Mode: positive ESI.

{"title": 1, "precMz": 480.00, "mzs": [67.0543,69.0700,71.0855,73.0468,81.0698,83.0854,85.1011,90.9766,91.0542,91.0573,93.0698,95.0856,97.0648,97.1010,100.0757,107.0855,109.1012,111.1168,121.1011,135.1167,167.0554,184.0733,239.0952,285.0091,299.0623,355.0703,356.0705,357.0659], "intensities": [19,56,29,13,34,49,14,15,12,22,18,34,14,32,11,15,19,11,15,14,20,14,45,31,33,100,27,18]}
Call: Reads as inorganic or metal-containing ion. A better scan would help confirm this. Retention time: 1448 s.

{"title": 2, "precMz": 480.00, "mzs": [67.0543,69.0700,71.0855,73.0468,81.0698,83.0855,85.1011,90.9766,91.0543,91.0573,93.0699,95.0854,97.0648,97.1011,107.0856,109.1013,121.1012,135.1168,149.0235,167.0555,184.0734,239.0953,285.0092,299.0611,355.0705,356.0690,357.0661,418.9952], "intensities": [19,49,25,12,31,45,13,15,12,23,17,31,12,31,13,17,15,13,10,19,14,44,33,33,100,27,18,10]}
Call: Reads as inorganic or metal-containing ion. A better scan would help confirm this. Retention time: 1448 s.

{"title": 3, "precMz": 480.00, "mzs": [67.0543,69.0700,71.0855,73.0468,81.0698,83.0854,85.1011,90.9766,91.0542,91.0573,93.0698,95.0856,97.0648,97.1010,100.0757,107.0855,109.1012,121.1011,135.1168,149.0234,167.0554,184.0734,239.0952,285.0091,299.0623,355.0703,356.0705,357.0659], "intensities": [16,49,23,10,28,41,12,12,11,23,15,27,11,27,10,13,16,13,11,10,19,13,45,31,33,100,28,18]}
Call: Reads as inorganic or metal-containing ion. A better scan would help confirm this. Retention time: 1449 s.

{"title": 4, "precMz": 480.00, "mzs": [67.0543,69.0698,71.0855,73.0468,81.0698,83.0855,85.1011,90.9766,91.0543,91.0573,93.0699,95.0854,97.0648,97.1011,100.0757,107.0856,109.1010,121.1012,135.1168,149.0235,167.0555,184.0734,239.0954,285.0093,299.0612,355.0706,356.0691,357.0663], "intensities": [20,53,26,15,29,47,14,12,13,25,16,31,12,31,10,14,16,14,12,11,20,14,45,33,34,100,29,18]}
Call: Reads as inorganic or metal-containing ion. A better scan would help confirm this. Retention time: 1449 s.

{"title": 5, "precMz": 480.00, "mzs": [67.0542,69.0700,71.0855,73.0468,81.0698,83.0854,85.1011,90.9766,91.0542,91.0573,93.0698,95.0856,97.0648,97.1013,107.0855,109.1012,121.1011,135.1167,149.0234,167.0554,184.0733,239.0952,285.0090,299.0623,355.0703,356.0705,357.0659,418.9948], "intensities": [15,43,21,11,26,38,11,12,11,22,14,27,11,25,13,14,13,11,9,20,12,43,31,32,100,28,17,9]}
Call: Reads as inorganic or metal-containing ion. A better scan would help confirm this. Retention time: 1449 s.

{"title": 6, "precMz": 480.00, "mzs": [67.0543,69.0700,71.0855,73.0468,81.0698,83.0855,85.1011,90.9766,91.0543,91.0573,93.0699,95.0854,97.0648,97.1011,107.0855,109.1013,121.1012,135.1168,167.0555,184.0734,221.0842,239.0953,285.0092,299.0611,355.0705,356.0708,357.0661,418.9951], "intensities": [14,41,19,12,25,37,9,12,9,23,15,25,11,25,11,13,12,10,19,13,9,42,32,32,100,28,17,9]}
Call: Reads as inorganic or metal-containing ion. A better scan would help confirm this. Retention time: 1449 s.

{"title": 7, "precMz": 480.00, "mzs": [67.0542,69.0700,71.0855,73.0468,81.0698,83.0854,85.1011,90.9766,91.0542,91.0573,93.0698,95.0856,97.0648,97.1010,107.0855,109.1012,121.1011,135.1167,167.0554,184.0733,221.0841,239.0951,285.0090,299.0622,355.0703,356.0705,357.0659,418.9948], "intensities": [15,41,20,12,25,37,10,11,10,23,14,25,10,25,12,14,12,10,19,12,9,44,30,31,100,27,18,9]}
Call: Reads as inorganic or metal-containing ion. A better scan would help confirm this. Retention time: 1450 s.

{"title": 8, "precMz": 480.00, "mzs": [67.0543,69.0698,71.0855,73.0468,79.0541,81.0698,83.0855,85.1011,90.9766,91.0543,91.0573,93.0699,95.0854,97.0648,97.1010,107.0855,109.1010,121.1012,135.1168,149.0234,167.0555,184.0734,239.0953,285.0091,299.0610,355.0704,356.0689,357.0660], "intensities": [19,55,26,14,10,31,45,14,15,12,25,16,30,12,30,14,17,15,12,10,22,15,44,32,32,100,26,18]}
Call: Reads as inorganic or metal-containing ion. A better scan would help confirm this. Retention time: 1450 s.

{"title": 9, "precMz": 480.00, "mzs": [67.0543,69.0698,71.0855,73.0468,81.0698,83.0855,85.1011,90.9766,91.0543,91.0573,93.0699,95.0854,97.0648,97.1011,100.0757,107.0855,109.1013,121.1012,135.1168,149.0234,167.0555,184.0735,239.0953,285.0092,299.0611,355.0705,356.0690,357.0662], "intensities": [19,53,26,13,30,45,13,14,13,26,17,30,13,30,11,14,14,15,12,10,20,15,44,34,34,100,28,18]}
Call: Reads as inorganic or metal-containing ion. A better scan would help confirm this. Retention time: 1450 s.

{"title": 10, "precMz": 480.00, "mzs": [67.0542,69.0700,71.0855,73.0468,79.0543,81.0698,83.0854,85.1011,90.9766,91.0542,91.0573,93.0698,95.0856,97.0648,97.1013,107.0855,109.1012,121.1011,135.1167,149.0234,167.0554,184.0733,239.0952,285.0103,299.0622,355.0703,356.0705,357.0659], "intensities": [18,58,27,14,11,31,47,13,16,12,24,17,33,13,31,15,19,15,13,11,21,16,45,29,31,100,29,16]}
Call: Reads as inorganic or metal-containing ion. A better scan would help confirm this. Retention time: 1450 s.

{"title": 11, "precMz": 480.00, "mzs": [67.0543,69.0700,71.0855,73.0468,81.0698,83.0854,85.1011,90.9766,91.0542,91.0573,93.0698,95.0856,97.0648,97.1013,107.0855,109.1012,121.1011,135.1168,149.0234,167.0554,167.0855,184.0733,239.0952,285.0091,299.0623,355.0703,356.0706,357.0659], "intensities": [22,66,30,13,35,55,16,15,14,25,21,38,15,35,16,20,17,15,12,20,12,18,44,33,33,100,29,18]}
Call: Reads as inorganic or metal-containing ion. A better scan would help confirm this. Retention time: 1451 s.

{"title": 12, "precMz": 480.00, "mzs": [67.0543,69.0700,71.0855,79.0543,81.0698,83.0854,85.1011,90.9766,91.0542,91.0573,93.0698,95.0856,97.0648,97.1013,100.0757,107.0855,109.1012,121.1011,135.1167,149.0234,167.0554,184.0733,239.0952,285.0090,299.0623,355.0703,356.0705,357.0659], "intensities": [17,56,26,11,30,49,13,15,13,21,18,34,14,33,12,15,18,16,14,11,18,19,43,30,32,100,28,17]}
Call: Reads as inorganic or metal-containing ion. A better scan would help confirm this. Retention time: 1451 s.

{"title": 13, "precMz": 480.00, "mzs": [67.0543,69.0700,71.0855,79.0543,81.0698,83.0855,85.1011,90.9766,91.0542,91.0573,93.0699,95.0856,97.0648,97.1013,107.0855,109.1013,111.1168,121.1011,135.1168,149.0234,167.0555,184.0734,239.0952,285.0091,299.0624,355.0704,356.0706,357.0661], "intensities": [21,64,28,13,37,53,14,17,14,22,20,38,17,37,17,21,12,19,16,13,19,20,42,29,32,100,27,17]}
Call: Reads as inorganic or metal-containing ion. A better scan would help confirm this. Retention time: 1451 s.

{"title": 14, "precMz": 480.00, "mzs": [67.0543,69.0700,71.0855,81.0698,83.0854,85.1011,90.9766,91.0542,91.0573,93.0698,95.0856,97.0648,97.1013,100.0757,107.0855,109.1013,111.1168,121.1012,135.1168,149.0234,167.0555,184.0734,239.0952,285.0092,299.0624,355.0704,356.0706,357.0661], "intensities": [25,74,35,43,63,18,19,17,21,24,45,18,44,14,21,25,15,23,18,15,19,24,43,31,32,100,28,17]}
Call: Reads as inorganic or metal-containing ion. A better scan would help confirm this. Retention time: 1452 s.

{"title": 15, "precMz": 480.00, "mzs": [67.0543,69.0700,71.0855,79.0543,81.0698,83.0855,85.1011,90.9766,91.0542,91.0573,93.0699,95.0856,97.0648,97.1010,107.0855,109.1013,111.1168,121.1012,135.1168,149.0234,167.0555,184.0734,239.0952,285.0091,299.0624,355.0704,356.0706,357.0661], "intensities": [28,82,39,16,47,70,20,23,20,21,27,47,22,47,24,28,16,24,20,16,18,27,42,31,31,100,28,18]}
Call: Reads as inorganic or metal-containing ion. A better scan would help confirm this. Retention time: 1452 s.

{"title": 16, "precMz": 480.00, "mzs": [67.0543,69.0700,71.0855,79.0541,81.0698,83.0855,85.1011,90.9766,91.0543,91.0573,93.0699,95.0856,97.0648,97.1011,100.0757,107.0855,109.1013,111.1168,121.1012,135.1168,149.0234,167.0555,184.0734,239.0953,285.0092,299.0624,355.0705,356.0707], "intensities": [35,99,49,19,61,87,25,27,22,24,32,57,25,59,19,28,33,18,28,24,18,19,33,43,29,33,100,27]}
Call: Reads as inorganic or metal-containing ion. A better scan would help confirm this. Retention time: 1452 s.

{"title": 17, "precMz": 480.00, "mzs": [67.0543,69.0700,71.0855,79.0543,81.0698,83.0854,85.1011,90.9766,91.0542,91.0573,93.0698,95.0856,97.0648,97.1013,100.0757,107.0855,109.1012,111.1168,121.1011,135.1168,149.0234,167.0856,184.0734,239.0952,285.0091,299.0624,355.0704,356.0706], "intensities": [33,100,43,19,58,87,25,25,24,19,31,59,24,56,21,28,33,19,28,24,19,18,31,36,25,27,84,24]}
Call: Reads as inorganic or metal-containing ion. A better scan would help confirm this. Retention time: 1452 s.

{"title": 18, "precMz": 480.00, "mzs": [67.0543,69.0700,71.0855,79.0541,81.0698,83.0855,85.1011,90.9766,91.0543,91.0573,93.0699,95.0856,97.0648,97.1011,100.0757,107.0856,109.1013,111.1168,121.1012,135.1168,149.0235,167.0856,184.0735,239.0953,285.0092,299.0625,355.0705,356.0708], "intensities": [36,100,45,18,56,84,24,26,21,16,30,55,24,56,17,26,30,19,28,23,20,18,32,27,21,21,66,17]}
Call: Reads as inorganic or metal-containing ion. A better scan would help confirm this. Retention time: 1453 s.

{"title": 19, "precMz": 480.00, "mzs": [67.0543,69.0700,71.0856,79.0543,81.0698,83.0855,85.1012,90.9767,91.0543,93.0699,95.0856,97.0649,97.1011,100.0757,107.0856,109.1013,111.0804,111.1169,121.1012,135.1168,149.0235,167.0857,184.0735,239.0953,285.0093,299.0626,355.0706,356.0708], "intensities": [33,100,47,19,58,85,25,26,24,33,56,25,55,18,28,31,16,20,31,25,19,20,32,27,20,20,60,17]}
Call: Reads as inorganic or metal-containing ion. A better scan would help confirm this. Retention time: 1453 s.

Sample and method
Study organism: Water
Preparation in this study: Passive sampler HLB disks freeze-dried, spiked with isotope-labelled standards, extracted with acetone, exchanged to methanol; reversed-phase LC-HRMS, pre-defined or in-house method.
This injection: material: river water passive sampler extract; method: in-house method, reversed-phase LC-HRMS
